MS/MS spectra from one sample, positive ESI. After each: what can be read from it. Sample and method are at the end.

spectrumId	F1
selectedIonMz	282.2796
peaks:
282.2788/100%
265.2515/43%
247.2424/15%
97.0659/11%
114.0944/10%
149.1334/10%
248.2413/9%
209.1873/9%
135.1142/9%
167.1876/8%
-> Ion formula C18H36NO+; adduct and structure open. Elutes at 379 s.

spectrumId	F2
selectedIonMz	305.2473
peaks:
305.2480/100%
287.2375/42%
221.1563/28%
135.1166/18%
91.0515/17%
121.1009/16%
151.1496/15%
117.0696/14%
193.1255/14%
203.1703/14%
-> Ion formula C20H33O2+; adduct and structure open. Elutes at 381 s.

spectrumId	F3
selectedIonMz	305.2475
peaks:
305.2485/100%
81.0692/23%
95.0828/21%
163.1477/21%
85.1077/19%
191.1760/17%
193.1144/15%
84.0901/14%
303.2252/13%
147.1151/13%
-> Likely formula C20H32O2 ([M+H]+, ion C20H33O2+). Elutes at 383 s.

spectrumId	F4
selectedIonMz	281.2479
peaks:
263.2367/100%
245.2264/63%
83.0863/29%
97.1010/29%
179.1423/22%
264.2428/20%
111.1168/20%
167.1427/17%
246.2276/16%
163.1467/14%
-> Likely formula C18H32O2 ([M+H]+, ion C18H33O2+). Likely class: Fatty Acyls. Elutes at 384 s.
Fragment ions: 263.2367 = C18H31O+ | 245.2264 = C18H29+ | 179.1423 = C12H19O+ | 167.1427 = C11H19O+ | 111.1168 = C8H15+ | 97.1010 = C7H13+ | 83.0863 = C6H11+

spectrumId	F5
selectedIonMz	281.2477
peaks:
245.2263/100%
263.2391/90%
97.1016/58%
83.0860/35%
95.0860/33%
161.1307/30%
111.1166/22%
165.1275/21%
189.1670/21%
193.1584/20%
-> Likely formula C18H32O2 ([M+H]+, ion C18H33O2+). Likely class: Fatty Acyls. Elutes at 385 s.
Fragment ions: 245.2263 = C18H29+ | 193.1584 = C13H21O+ | 165.1275 = C11H17O+ | 111.1166 = C8H15+ | 97.1016 = C7H13+ | 95.0860 = C7H11+ | 83.0860 = C6H11+

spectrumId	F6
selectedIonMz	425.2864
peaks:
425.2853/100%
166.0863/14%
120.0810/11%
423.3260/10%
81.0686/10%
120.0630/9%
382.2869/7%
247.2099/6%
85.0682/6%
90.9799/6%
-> Small ions: 120.0810 C8H10N+. Commonly read as 120.0810 (phenylalanine immonium), though other structures fit. Formula: undetermined. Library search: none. Elutes at 388 s.

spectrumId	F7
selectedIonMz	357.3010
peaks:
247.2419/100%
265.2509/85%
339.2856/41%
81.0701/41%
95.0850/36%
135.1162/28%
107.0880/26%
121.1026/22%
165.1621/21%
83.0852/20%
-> Likely formula C21H40O4 ([M+H]+, ion C21H41O4+). Elutes at 392 s.
Fragment ions: 265.2509 = C18H33O+ | 247.2419 = C18H31+ | 135.1162 = C10H15+ | 95.0850 = C7H11+ | 83.0852 = C6H11+ | 81.0701 = C6H9+

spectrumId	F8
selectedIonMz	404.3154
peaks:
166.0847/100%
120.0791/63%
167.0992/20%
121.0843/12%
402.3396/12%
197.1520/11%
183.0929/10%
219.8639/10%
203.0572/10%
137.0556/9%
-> Ion formula C25H42NO3+; adduct and structure open. Elutes at 403 s.

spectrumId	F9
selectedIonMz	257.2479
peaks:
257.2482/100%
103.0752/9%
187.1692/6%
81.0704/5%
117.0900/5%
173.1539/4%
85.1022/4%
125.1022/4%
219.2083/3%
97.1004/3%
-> Ion formula C16H33O2+; adduct and structure open. Elutes at 405 s.

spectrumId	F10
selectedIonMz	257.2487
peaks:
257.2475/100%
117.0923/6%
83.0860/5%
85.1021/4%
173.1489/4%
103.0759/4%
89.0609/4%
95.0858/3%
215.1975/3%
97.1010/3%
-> Best ion formula, uncertain: C16H33O2+. Elutes at 406 s.

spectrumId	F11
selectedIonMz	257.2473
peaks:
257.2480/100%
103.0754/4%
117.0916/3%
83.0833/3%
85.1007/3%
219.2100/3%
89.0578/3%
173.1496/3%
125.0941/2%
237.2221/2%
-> Ion formula C16H33O2+; adduct and structure open. Elutes at 408 s.

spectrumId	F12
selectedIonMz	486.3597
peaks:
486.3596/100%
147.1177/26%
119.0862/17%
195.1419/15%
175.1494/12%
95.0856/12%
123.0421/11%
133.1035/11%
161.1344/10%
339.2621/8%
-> Best ion formula, uncertain: C30H48NO4+. A better scan would help confirm this. Elutes at 408 s.

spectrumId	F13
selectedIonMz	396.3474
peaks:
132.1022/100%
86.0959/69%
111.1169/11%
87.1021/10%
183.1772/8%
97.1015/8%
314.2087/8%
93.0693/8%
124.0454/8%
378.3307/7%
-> Probably FA 18:1 amide of leucine, C24H45NO3, as [M+H]+. Elutes at 413 s.
Fragment ions: 132.1022 = C6H14NO2+ | 111.1169 = C8H15+ | 97.1015 = C7H13+ | 93.0693 = C7H9+ | 86.0959 = C5H12N+

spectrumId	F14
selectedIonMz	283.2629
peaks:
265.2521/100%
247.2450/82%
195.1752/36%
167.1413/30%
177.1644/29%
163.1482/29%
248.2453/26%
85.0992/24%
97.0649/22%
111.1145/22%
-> Ion formula C18H35O2+; adduct and structure open. A better scan would help confirm this. Elutes at 414 s.

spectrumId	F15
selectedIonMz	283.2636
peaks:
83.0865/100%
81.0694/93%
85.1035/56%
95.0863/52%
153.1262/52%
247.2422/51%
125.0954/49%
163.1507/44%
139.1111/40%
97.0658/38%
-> Ion formula C18H35O2+; adduct and structure open. Possibly formed in the source. Elutes at 420 s.

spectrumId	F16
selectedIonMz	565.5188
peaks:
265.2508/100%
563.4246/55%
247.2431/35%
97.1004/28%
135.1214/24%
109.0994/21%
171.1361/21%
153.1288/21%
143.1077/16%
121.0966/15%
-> Best ion formula, uncertain: C36H69O4+. Elutes at 421 s.

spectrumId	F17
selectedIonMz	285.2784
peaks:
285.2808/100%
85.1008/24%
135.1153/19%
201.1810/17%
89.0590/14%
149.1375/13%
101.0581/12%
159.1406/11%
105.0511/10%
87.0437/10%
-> Small ions: 89.0590 C4H9O2+, 87.0437 C4H7O2+, 85.1008 C6H13+. Commonly read as 89.0590 (polyethylene glycol unit), though other structures fit. Formula: undetermined. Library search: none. Elutes at 450 s.

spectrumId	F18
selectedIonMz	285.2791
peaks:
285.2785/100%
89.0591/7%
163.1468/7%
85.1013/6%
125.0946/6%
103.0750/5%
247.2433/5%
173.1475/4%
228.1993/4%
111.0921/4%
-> Tentatively the lipid FA 18:0 (C18H36O2, [M+H]+). Elutes at 451 s.

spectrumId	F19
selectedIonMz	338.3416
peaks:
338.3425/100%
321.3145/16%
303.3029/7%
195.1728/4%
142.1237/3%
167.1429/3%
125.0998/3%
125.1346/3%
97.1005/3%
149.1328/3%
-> Probably FA 22:1 amide, C22H43NO, as [M+H]+. Elutes at 466 s.

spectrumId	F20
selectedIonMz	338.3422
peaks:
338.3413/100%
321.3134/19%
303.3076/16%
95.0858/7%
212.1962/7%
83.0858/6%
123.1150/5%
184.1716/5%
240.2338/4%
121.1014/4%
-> Probably FA 22:1 amide, C22H43NO, as [M+H]+. Elutes at 467 s.

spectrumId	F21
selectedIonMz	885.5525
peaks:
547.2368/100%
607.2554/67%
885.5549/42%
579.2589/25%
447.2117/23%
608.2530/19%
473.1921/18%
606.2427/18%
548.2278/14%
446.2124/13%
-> Likely formula C55H72N4O6 ([M+H]+, ion C55H73N4O6+). Elutes at 467 s.
Fragment ions: 885.5549 = C55H73N4O6+ precursor | 607.2554 = C35H35N4O6+ | 579.2589 = C34H35N4O5+ | 548.2278 = C34H32N2O5+• | 547.2368 = C35H33NO5+• | 473.1921 = C36H25O+ | 447.2117 = C35H27+ | 446.2124 = C31H28NO2+
Possible structures for C55H72N4O6 [M+H]+ (probability): Pheophytin-b, C=Cc1c(C)c2cc3nc(c4c5[nH]c(cc6nc(cc1[nH]2)C(C=O)=C6CC)c(C)c5C(=O)C4C(=O)OC)C(CCC(=O)OCC=C(C)CCCC(C)CCCC(C)CCCC(C)C)C3C (0.32) | C=CC1=C(C)c2cc3[nH]c(c4c5nc(cc6[nH]c(cc1n2)c(C=O)c6CC)C(C)=C5C(=O)C4C(=O)OC)C(CCC(=O)OCC=C(C)CCCC(C)CCCC(C)CCCC(C)C)C3C (0.10) | C=CC1=C(C)C2=NC1=CC1=NC(=C(CC)C1=CO)C=c1[nH]c3c(c1C)C(=O)C(C(=O)OC)C=3C1=NC(=C2)C(C)C1CCC(=O)OCC=C(C)CCCC(C)CCCC(C)CCCC(C)C (0.04) | C=Cc1c(C=O)c2cc3nc(c4c5[nH]c(cc6nc(cc1[nH]2)C(C)=C6CC)c(C)c5C(=O)C4C(=O)OC)C(CCC(=O)OCC=C(C)CCCC(C)CCCC(C)CCCC(C)C)C3C (0.04) | not listed (0.50)

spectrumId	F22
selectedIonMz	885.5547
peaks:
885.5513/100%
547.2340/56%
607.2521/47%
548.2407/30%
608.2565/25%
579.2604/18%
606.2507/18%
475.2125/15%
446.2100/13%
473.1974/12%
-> Likely formula C55H72N4O6 ([M+H]+, ion C55H73N4O6+). Elutes at 468 s.
Fragment ions: 885.5513 = C55H73N4O6+ precursor | 607.2521 = C35H35N4O6+ | 579.2604 = C34H35N4O5+ | 548.2407 = C35H34NO5+ | 547.2340 = C33H31N4O4+ | 446.2100 = C31H28NO2+
Possible structures for C55H72N4O6 [M+H]+ (probability): Pheophytin-b, C=Cc1c(C)c2cc3nc(c4c5[nH]c(cc6nc(cc1[nH]2)C(C=O)=C6CC)c(C)c5C(=O)C4C(=O)OC)C(CCC(=O)OCC=C(C)CCCC(C)CCCC(C)CCCC(C)C)C3C (0.25) | C=CC1=C(C)c2cc3[nH]c(c4c5nc(cc6[nH]c(cc1n2)c(C=O)c6CC)C(C)=C5C(=O)C4C(=O)OC)C(CCC(=O)OCC=C(C)CCCC(C)CCCC(C)CCCC(C)C)C3C (0.08) | C=CC1=C(C)C2=NC1=CC1=NC(=C(CC)C1=CO)C=c1[nH]c3c(c1C)C(=O)C(C(=O)OC)C=3C1=NC(=C2)C(C)C1CCC(=O)OCC=C(C)CCCC(C)CCCC(C)CCCC(C)C (0.04) | C=Cc1c(C=O)c2cc3nc(c4c5[nH]c(cc6nc(cc1[nH]2)C(C)=C6CC)c(C)c5C(=O)C4C(=O)OC)C(CCC(=O)OCC=C(C)CCCC(C)CCCC(C)CCCC(C)C)C3C (0.03) | not listed (0.60)

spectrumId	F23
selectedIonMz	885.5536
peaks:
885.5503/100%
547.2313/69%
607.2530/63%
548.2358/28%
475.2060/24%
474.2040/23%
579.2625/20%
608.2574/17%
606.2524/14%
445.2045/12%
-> Likely formula C55H72N4O6 ([M+H]+, ion C55H73N4O6+). Likely class: Tetrapyrroles and derivatives. Elutes at 469 s.
Fragment ions: 885.5503 = C55H73N4O6+ precursor | 607.2530 = C35H35N4O6+ | 579.2625 = C34H35N4O5+ | 547.2313 = C33H31N4O4+ | 475.2060 = C36H27O+ | 445.2045 = C31H27NO2+•
Possible structures for C55H72N4O6 [M+H]+ (probability): Pheophytin-b, C=Cc1c(C)c2cc3nc(c4c5[nH]c(cc6nc(cc1[nH]2)C(C=O)=C6CC)c(C)c5C(=O)C4C(=O)OC)C(CCC(=O)OCC=C(C)CCCC(C)CCCC(C)CCCC(C)C)C3C (0.34) | C=CC1=C(C)c2cc3[nH]c(c4c5nc(cc6[nH]c(cc1n2)c(C=O)c6CC)C(C)=C5C(=O)C4C(=O)OC)C(CCC(=O)OCC=C(C)CCCC(C)CCCC(C)CCCC(C)C)C3C (0.09) | C=CC1=C(C)C2=NC1=CC1=NC(=C(CC)C1=CO)C=c1[nH]c3c(c1C)C(=O)C(C(=O)OC)C=3C1=NC(=C2)C(C)C1CCC(=O)OCC=C(C)CCCC(C)CCCC(C)CCCC(C)C (0.04) | CCC1=C(C)c2cc3[nH]c(cc4nc(c5c6[nH]c(cc1n2)c(C)c6C(=O)C=5C(=O)OC)C(CCC(=O)OCC=C(C)CCCC(C)CCCC(C)CCCC(C)C)=C4C)c(C)c3=C(C)O (0.03) | not listed (0.50)

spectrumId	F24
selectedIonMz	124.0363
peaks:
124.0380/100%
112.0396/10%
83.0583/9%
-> Best ion formula, uncertain: C4H7NNaO2+. A better scan would help confirm this. Elutes at 473 s.

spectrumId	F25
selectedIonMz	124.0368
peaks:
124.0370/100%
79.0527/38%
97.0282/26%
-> Best ion formula, uncertain: C4H7NNaO2+. A better scan would help confirm this. Elutes at 481 s.

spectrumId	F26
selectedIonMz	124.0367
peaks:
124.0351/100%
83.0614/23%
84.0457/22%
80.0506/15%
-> Best ion formula, uncertain: C4H7NNaO2+. A better scan would help confirm this. Elutes at 482 s.

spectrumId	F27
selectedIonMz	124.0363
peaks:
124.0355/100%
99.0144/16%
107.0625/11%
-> Best ion formula, uncertain: C4H7NNaO2+. A better scan would help confirm this. Elutes at 485 s.

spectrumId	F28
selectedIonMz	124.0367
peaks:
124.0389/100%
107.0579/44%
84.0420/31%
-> Best ion formula, uncertain: C4H7NNaO2+. Elutes at 493 s.

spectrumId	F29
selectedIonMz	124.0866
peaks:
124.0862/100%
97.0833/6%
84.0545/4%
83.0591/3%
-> Ion formula C6H10N3+; adduct and structure open. Elutes at 501 s.

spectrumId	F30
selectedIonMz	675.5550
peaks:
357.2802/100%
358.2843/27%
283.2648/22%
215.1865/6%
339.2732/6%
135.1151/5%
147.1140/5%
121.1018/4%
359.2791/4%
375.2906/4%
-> Best ion formula, uncertain: C42H75O6+. A better scan would help confirm this. Elutes at 505 s.
Fragment ions: 375.2906 = C24H39O3+ | 359.2791 = C20H39O5+ | 357.2802 = C24H37O2+ | 121.1018 = C9H13+

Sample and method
Sample origin: Homo sapiens
Instrument: maXis
Study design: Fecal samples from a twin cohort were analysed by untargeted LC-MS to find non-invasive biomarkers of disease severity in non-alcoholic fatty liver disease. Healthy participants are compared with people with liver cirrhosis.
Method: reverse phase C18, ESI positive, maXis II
Extract: methanol-water (1:1)
Clinical group: healthy
Material: feces
Project: twin study
Tags: fecal, NAFLD, twins
